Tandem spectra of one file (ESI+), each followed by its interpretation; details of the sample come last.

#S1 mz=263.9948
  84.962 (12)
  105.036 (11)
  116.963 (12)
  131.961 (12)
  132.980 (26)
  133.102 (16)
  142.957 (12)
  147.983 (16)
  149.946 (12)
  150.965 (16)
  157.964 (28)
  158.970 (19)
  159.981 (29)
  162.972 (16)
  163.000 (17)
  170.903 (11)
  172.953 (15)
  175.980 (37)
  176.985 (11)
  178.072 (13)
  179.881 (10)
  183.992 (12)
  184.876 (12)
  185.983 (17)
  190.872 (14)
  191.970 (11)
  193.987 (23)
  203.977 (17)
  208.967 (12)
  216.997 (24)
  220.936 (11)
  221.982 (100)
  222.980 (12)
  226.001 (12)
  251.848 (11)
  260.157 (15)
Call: Formula: undetermined. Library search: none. Eluted at 839 s.

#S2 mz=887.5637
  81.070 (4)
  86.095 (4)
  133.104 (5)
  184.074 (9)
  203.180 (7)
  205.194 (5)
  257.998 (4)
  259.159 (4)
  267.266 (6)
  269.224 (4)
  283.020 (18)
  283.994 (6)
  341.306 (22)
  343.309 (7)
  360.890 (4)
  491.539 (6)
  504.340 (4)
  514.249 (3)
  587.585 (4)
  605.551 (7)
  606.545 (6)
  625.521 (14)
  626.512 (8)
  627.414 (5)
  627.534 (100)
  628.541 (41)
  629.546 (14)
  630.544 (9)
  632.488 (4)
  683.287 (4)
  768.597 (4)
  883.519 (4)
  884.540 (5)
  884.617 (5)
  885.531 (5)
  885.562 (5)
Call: Probably PI 38:4, C47H83O13P, as [M+H]+. A better scan would help confirm this. Eluted at 760 s.

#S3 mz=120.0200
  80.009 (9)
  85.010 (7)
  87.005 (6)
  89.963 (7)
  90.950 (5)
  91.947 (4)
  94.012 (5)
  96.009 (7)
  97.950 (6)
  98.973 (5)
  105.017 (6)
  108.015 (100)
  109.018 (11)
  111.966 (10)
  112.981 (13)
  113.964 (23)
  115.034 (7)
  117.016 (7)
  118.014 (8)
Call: Formula: undetermined. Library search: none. Eluted at 824 s.

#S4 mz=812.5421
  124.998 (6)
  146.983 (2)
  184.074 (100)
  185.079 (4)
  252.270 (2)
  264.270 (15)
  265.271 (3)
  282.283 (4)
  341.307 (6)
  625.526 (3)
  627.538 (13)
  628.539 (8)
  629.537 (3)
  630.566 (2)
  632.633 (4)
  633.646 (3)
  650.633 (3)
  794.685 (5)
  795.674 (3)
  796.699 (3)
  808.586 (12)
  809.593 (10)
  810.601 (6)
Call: Ion C44H79NO10P+, likely [M+H]+ of C44H78NO10P; structure open. Class: Glycerophospholipids. Eluted at 628 s.

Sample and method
Mass spectrometer: maXis
Run type: pooled QC
Data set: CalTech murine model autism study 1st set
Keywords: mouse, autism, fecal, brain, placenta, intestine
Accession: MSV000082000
